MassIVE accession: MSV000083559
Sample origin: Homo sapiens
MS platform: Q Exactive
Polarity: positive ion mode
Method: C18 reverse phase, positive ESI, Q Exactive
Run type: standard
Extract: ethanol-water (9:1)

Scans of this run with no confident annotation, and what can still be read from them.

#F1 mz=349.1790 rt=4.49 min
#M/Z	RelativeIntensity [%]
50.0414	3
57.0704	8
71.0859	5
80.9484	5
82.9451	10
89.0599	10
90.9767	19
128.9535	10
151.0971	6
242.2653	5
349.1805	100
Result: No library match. No confident formula. By mass alone: 89.0599 C4H9O2+, 71.0859 C5H11+, 57.0704 C4H9+.

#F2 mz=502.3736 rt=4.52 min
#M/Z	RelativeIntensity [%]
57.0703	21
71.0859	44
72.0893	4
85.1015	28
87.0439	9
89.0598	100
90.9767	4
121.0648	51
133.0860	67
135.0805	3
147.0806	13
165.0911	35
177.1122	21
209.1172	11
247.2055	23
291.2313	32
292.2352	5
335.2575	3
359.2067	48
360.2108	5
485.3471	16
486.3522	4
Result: [M+NH4]+ of C27H48O7; a weak lead is CCCCCCCCCc1ccc(OCCOCCOCCOCCOCCOCCO)cc1 or something close to it. Class: Benzene and substituted derivatives.
Chance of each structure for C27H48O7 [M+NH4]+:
- CCCCCCC(C)(C)c1ccc(OCCOCCOCCOCCOCCOCCO)cc1, p=0.21
- CCCCCCCCCc1ccc(OCCOCCOCCOCCOCCOCCO)cc1, p=0.14
- none of these, p=0.65
Fragment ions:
- m/z 57.0703 C4H9+
- m/z 71.0859 C5H11+
- m/z 85.1015 C6H13+
- m/z 87.0439 C4H7O2+
- m/z 121.0648 C8H9O+
- m/z 147.0806 C10H11O+
- m/z 165.0911 C10H13O2+
- m/z 209.1172 C12H17O3+
- m/z 247.2055 C17H27O+
- m/z 359.2067 C18H31O7+
- m/z 485.3471 C27H49O7+ (loss of NH3)

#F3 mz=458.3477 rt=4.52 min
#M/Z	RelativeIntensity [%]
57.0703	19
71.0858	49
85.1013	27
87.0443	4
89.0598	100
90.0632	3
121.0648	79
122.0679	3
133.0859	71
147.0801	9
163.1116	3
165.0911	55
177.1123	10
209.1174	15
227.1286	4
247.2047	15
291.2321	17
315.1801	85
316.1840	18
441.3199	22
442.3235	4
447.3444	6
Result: [M+NH4]+ of C25H44O6; a weak lead is CCCCCCCCCc1ccc(OCCOCCOCCOCCOCCO)cc1 or something close to it.
Chance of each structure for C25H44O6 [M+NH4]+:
- CCCCCCC(C)(C)c1ccc(OCCOCCOCCOCCOCCO)cc1, p=0.28
- CCCCCCCCCc1ccc(OCCOCCOCCOCCOCCO)cc1, p=0.14
- none of these, p=0.58
Fragment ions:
- m/z 57.0703 C4H9+
- m/z 71.0858 C5H11+
- m/z 85.1013 C6H13+
- m/z 121.0648 C8H9O+
- m/z 147.0801 C10H11O+
- m/z 165.0911 C10H13O2+
- m/z 209.1174 C12H17O3+
- m/z 227.1286 C12H19O4+
- m/z 247.2047 C17H27O+
- m/z 315.1801 C16H27O6+
- m/z 441.3199 C25H45O6+ (loss of NH3)

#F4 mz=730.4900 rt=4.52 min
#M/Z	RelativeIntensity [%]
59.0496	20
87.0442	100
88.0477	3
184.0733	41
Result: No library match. Ranked ion formulas (unconfirmed): C42H68NO9+, score 0.15. By mass alone: 87.0442 C4H7O2+, 59.0496 C3H7O+.

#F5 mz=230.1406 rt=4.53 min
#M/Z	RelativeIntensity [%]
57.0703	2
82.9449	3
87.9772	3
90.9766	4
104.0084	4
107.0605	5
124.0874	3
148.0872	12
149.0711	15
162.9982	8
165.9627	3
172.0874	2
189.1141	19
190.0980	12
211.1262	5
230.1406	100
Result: Best ion formula, uncertain: C12H16N5+.

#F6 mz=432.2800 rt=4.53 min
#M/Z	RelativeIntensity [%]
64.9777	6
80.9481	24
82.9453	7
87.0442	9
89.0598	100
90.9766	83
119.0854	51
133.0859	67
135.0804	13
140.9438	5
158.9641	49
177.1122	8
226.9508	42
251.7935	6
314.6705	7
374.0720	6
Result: [M+NH4]+ of C18H38O10, probably Nonaethylene glycol, OCCOCCOCCOCCOCCOCCOCCOCCOCCO. A better scan would help confirm this.
Chance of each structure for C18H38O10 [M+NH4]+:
- Nonaethylene glycol, OCCOCCOCCOCCOCCOCCOCCOCCOCCO, p=0.73
- none of these, p=0.27
Fragment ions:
- m/z 87.0442 C4H7O2+
- m/z 89.0598 C4H9O2+ (*CCOCCO)
- m/z 119.0854 C9H11+
- m/z 133.0859 C6H13O3+ (*CCOCCOCCO)
- m/z 135.0804 C9H11O+
- m/z 177.1122 C8H17O4+ (*CCOCCOCCOCCO)

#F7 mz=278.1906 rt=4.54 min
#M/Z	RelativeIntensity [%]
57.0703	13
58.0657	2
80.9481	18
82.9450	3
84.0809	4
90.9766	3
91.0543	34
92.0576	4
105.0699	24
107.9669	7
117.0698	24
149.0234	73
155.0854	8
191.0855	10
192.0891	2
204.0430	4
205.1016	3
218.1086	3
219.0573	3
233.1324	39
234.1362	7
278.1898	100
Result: Ion formula C20H24N+; adduct and structure open.
Fragment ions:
- m/z 57.0703 C4H9+
- m/z 84.0809 C5H10N+
- m/z 91.0543 C7H7+
- m/z 105.0699 C8H9+
- m/z 117.0698 C9H9+
- m/z 155.0854 C12H11+
- m/z 191.0855 C15H11+ (loss of C5H13N)
- m/z 205.1016 C16H13+ (loss of C4H11N)
- m/z 233.1324 C18H17+ (loss of C2H7N)
- m/z 278.1898 C20H24N+ (precursor)

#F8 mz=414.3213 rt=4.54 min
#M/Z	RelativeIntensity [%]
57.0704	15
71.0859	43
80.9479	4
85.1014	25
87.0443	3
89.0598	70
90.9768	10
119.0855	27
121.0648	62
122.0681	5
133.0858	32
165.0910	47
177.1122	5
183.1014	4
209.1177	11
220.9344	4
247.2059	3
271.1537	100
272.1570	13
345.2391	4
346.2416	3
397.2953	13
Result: [M+NH4]+ of C23H40O5; a weak lead is nonoxynol 4, CCCCCCCCCc1ccc(OCCOCCOCCOCCO)cc1 or something close to it.
Chance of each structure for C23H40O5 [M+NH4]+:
- CCCCCCC(C)(C)c1ccc(OCCOCCOCCOCCO)cc1, p=0.30
- nonoxynol 4, CCCCCCCCCc1ccc(OCCOCCOCCOCCO)cc1, p=0.19
- none of these, p=0.51
Fragment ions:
- m/z 57.0704 C4H9+
- m/z 71.0859 C5H11+
- m/z 85.1014 C6H13+
- m/z 119.0855 C9H11+
- m/z 121.0648 C8H9O+
- m/z 165.0910 C10H13O2+
- m/z 183.1014 C10H15O3+
- m/z 209.1177 C12H17O3+
- m/z 271.1537 C14H23O5+
- m/z 397.2953 C23H41O5+ (loss of NH3)

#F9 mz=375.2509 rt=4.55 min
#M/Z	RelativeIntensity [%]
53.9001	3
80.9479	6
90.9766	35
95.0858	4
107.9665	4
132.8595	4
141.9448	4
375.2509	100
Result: Best ion formula, uncertain: C23H35O4+. Possibly formed in the source.

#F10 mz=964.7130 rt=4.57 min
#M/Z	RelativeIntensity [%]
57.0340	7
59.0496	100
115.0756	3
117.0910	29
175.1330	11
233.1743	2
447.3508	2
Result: [M+NH4]+ of C48H98O17, probably CC(O)COC(C)COC(C)COC(C)COC(C)COC(C)COC(C)COC(C)COC(C)COC(C)COC(C)COC(C)COC(C)COC(C)COC(C)COC(C)CO. Class: Organooxygen compounds.
Chance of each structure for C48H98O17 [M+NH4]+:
- CC(O)COC(C)COC(C)COC(C)COC(C)COC(C)COC(C)COC(C)COC(C)COC(C)COC(C)COC(C)COC(C)COC(C)COC(C)COC(C)CO, p=0.74
- none of these, p=0.26
Fragment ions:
- m/z 57.0340 C3H5O+
- m/z 59.0496 C3H7O+
- m/z 117.0910 C6H13O2+
- m/z 175.1330 C9H19O3+

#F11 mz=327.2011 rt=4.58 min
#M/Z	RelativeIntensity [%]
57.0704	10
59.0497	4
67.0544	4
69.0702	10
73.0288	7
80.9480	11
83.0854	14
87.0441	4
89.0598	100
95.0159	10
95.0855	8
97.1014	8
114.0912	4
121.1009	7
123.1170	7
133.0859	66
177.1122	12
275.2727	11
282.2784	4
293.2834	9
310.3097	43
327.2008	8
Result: [M+H]+ of C14H30O8; a weak lead is heptaethylene glycol, OCCOCCOCCOCCOCCOCCOCCO or something close to it.
Chance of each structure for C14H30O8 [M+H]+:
- heptaethylene glycol, OCCOCCOCCOCCOCCOCCOCCO, p=0.49
- none of these, p=0.51
Fragment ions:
- m/z 57.0704 C4H9+
- m/z 69.0702 C5H9+
- m/z 73.0288 C3H5O2+
- m/z 83.0854 C6H11+
- m/z 89.0598 C4H9O2+
- m/z 95.0855 C7H11+
- m/z 97.1014 C7H13+
- m/z 121.1009 C9H13+
- m/z 123.1170 C9H15+
- m/z 133.0859 C6H13O3+
- m/z 177.1122 C8H17O4+
- m/z 327.2008 C14H31O8+ (precursor)

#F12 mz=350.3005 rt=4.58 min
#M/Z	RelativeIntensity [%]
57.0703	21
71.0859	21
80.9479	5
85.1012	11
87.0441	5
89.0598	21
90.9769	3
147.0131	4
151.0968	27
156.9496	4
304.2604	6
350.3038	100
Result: Best ion formula, uncertain: C20H41NNaO2+.
Chance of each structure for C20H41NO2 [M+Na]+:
- NAE 18:0, CCCCCCCCCCCCCCCCCC(=O)NCCO, p=0.18
- none of these, p=0.82
Fragment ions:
- m/z 57.0703 C4H9+
- m/z 71.0859 C5H11+
- m/z 85.1012 C6H13+
- m/z 87.0441 C4H7O2+
- m/z 304.2604 C18H35NNaO+ (loss of C2H6O)
- m/z 350.3038 C20H41NNaO2+ (precursor)

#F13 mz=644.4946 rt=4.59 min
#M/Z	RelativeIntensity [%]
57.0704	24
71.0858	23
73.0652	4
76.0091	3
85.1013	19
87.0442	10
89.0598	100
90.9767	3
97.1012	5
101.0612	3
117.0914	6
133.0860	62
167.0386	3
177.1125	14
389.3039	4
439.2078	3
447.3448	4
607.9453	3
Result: [M+NH4]+ of C32H66O11; a weak lead is CCCCCCCCCCCCOCCOCCOCCOCCOCCOCCOCCOCCOCCOCCO or something close to it. Class: Organooxygen compounds.
Chance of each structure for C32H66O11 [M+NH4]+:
- CCCCCCCCCCCCOCCOCCOCCOCCOCCOCCOCCOCCOCCOCCO, p=0.53
- none of these, p=0.47
Fragment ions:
- m/z 57.0704 C4H9+
- m/z 71.0858 C5H11+
- m/z 85.1013 C6H13+
- m/z 87.0442 C4H7O2+
- m/z 89.0598 C4H9O2+
- m/z 97.1012 C7H13+
- m/z 117.0914 C6H13O2+
- m/z 133.0860 C6H13O3+
- m/z 177.1125 C8H17O4+

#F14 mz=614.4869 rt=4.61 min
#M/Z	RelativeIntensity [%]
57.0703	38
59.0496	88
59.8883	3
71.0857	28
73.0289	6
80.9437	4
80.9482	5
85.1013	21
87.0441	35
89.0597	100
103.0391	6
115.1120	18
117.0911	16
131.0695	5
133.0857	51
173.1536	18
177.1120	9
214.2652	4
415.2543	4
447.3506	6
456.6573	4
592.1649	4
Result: [M+NH4]+ of C31H64O10; a weak lead is CCCCCCCCCCCCCOCCOCCOCCOCCOCCOCCOCCOCCOCCO or something close to it. Class: Organooxygen compounds.
Chance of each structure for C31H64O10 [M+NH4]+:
- CCCCCCCCCCCCCOCCOCCOCCOCCOCCOCCOCCOCCOCCO, p=0.09
- CCCCCCCCCCOCC(C)OCC(C)OCC(C)OCCOCCOCCOCCOCCOCCO, p=0.07
- CCCCCCCOCC(C)OCC(C)OCC(C)OCC(C)OCC(C)OCC(C)OCCOCCOCCO (in silico), p=0.05
- none of these, p=0.79
Fragment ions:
- m/z 57.0703 C4H9+
- m/z 59.0496 C3H7O+
- m/z 71.0857 C5H11+
- m/z 73.0289 C3H5O2+
- m/z 85.1013 C6H13+
- m/z 87.0441 C4H7O2+
- m/z 89.0597 C4H9O2+
- m/z 103.0391 C4H7O3+
- m/z 115.1120 C7H15O+
- m/z 117.0911 C6H13O2+
- m/z 131.0695 C6H11O3+
- m/z 133.0857 C6H13O3+
- m/z 173.1536 C10H21O2+
- m/z 177.1120 C8H17O4+
- m/z 415.2543 C18H39O10+

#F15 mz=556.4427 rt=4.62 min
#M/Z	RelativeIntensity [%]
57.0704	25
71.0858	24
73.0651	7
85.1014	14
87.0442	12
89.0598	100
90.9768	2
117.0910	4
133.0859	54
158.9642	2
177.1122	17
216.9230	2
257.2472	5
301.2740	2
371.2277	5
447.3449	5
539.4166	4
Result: Likely Octaethylene glycol monododecyl ether, CCCCCCCCCCCCOCCOCCOCCOCCOCCOCCOCCOCCO or a close isomer (C28H58O9, [M+NH4]+).
Chance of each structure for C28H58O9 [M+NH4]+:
- Octaethylene glycol monododecyl ether, CCCCCCCCCCCCOCCOCCOCCOCCOCCOCCOCCOCCO, p=0.74
- none of these, p=0.26
Fragment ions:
- m/z 57.0704 C4H9+
- m/z 71.0858 C5H11+
- m/z 73.0651 C4H9O+
- m/z 85.1014 C6H13+
- m/z 87.0442 C4H7O2+
- m/z 89.0598 C4H9O2+
- m/z 117.0910 C6H13O2+
- m/z 133.0859 C6H13O3+
- m/z 177.1122 C8H17O4+
- m/z 257.2472 C16H33O2+
- m/z 371.2277 C16H35O9+
- m/z 539.4166 C28H59O9+ (loss of NH3)
